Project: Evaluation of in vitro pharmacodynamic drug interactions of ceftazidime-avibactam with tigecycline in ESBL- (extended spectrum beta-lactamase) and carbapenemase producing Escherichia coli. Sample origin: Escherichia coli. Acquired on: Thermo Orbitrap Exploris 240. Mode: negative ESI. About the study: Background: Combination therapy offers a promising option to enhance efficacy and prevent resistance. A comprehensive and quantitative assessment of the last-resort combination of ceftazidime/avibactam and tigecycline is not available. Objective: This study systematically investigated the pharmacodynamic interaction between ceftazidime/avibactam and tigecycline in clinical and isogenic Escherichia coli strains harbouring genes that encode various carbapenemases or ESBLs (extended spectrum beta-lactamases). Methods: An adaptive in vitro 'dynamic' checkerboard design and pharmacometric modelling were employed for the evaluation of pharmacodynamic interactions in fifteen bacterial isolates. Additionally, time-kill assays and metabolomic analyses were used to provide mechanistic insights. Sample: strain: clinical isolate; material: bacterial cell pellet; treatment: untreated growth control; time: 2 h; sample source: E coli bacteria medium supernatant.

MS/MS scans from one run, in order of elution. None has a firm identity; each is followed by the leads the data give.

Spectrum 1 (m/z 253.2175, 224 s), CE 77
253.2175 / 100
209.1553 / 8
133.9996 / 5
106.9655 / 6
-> Ion formula C16H29O2-; adduct and structure open. May be an in-source fragment.

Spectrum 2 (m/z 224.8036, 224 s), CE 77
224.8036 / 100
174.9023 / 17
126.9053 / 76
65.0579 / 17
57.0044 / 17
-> Likely inorganic or metal-containing ion. Estimated probability 0.65.

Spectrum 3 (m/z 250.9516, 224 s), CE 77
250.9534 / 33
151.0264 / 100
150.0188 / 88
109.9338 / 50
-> Likely inorganic or metal-containing ion. This scan alone may not settle the call. Estimated probability 0.78.

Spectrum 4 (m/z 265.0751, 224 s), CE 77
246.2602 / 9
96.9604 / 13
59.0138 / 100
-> Ion formula probably C10H17O6S-. Estimated probability 0.81.
Assigned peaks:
96.9604 HO4S-
59.0138 C2H3O2-

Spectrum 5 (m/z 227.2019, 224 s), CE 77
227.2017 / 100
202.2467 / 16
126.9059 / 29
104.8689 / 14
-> Ion formula C14H27O2-; adduct and structure open.

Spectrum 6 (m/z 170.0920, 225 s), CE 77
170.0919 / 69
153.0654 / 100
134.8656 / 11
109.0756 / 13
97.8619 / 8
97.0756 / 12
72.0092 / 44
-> Losses from the precursor: NH3 to 153.0654. Formula: undetermined. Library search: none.

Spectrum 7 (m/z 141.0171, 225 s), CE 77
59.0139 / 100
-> Ion formula probably C4H4F3O2-. Estimated probability 0.54.
Assigned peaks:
59.0139 C2H3O2-
Ranked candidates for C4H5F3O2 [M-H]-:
CCOC(=O)C(F)(F)F (28%)
not listed (72%)

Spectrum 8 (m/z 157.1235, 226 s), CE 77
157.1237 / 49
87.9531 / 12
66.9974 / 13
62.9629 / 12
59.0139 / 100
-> Ion C9H17O2-, likely [M-H]- of C9H18O2; structure open. Estimated probability 0.78. The spectrum may be mixed.
Assigned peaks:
157.1237 precursor
59.0139 C2H3O2-
Ranked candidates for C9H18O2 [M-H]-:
Heptyl acetate, CCCCCCCOC(C)=O (28%)
not listed (72%)

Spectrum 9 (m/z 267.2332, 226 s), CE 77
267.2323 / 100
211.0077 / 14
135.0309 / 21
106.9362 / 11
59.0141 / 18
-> Ion formula probably C17H31O2-. This scan alone may not settle the call.

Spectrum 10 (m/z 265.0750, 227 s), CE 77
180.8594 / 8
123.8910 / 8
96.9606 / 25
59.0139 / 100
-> Ion formula C10H17O6S-; adduct and structure open. This scan alone may not settle the call. Estimated probability 0.92.
Assigned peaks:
96.9606 HO4S-
59.0139 C2H3O2-

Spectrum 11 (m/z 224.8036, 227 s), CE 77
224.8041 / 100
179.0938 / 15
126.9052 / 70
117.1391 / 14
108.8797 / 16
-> Likely inorganic or metal-containing ion. Estimated probability 0.65.

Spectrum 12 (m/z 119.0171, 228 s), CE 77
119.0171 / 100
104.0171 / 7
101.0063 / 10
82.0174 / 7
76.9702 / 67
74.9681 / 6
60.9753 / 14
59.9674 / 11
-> Ion formula probably C4H7O2S-. Estimated probability 0.51.
Assigned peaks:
119.0171 precursor
101.0063 C4H5OS-
76.9702 CHO2S-
60.9753 CHOS-

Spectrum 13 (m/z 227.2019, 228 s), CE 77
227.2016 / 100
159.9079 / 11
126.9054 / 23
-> Ion formula C14H27O2-; adduct and structure open. This scan alone may not settle the call.

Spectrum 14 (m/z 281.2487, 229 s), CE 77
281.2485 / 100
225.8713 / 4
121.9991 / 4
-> Ion formula C18H33O2-; adduct and structure open. This scan alone may not settle the call.

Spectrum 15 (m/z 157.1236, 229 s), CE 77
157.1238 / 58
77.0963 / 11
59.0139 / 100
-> Ion C9H17O2-, likely [M-H]- of C9H18O2; structure open. This scan alone may not settle the call. Estimated probability 0.88. The spectrum may be mixed.
Assigned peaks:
157.1238 precursor
59.0139 C2H3O2-
Ranked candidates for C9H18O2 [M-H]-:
Heptyl acetate, CCCCCCCOC(C)=O (26%)
not listed (74%)

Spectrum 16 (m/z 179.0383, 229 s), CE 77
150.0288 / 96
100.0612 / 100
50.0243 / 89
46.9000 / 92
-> Ion formula probably C6H11O4S-. Some main peaks are unassigned, so the spectrum may be mixed. The spectrum may be mixed.

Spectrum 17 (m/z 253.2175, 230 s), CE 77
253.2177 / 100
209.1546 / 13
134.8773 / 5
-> Ion C16H29O2-, likely [M-H]- of C16H30O2; structure open. This scan alone may not settle the call. Estimated probability 0.78.
Assigned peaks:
253.2177 precursor
209.1546 C13H21O2-

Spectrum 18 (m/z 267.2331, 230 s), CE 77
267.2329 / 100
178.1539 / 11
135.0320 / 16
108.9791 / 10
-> Ion formula probably C17H31O2-.

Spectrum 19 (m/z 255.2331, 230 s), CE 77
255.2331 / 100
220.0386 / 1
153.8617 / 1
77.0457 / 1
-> Ion formula C16H31O2-; adduct and structure open. May be an in-source fragment.

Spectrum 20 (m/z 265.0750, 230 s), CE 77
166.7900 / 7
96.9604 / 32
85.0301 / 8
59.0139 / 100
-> Ion C10H17O6S-, likely [M-H]- of C10H18O6S; structure open. This scan alone may not settle the call. Estimated probability 0.73.
Assigned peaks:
96.9604 HO4S-
85.0301 C4H5O2-
59.0139 C2H3O2-

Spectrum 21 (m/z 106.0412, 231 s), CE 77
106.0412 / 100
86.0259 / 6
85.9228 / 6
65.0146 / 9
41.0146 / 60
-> Ion C5H4N3-, likely [M-H]- of C5H5N3; structure open. Estimated probability 0.88.
Assigned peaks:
106.0412 precursor
65.0146 C3HN2-
Ranked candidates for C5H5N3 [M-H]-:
2-ethanimidoylpropanedinitrile, CC(=N)C(C#N)C#N (14%)
not listed (86%)

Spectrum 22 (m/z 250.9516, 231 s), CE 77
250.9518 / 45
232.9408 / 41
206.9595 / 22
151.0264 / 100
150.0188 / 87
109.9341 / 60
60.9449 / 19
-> Likely inorganic or metal-containing ion. This scan alone may not settle the call. Estimated probability 0.78.

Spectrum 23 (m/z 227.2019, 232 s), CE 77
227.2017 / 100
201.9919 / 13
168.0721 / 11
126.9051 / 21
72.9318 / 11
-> Ion formula C14H27O2-; adduct and structure open.

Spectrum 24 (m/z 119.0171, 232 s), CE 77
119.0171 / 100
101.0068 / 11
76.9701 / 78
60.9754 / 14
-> Ion formula probably C4H7O2S-. Class: Sulfonyls. Estimated probability 0.51.
Assigned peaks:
119.0171 precursor
101.0068 C4H5OS-
76.9701 CHO2S-
60.9754 CHOS-

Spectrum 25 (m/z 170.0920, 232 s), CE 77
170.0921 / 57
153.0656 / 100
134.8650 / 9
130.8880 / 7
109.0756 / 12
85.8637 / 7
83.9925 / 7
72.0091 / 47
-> Losses from the precursor: NH3 to 153.0656. Formula: undetermined. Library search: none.

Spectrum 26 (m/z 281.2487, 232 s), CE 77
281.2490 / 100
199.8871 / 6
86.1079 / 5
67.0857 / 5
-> Ion formula C18H33O2-; adduct and structure open. May be an in-source fragment.

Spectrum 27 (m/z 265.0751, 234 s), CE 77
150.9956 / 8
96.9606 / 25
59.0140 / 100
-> Ion C10H17O6S-, likely [M-H]- of C10H18O6S; structure open. Estimated probability 0.71.
Assigned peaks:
96.9606 HO4S-
59.0140 C2H3O2-

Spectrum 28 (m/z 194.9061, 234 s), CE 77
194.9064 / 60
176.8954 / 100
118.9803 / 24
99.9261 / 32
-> Likely inorganic or metal-containing ion. This scan alone may not settle the call. Estimated probability 0.78.

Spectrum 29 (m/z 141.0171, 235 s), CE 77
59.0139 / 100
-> Ion formula probably C4H6NaO4-. Another ion of the same compound would help confirm this. Estimated probability 0.83.
Assigned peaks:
59.0139 C2H3O2-

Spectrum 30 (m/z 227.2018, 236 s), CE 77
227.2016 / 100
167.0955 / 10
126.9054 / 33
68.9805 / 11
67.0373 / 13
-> Ion formula C14H27O2-; adduct and structure open.

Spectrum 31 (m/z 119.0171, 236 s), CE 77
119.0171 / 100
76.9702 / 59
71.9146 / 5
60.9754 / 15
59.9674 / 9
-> Ion formula probably C4H7O2S-. Class: Sulfonyls. Estimated probability 0.51.
Assigned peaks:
119.0171 precursor
76.9702 CHO2S-
60.9754 CHOS-

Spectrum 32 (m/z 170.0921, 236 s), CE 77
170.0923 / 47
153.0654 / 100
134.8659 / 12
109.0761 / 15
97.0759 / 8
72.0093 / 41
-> Losses from the precursor: NH3 to 153.0654. Formula: undetermined. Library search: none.

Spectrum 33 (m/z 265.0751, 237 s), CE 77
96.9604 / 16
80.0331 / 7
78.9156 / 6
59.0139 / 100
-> Ion formula probably C10H17O6S-. This scan alone may not settle the call. Estimated probability 0.87.
Assigned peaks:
96.9604 HO4S-
59.0139 C2H3O2-

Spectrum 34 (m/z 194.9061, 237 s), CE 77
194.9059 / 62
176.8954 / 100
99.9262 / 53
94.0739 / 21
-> Likely inorganic or metal-containing ion. This scan alone may not settle the call. Estimated probability 0.78.
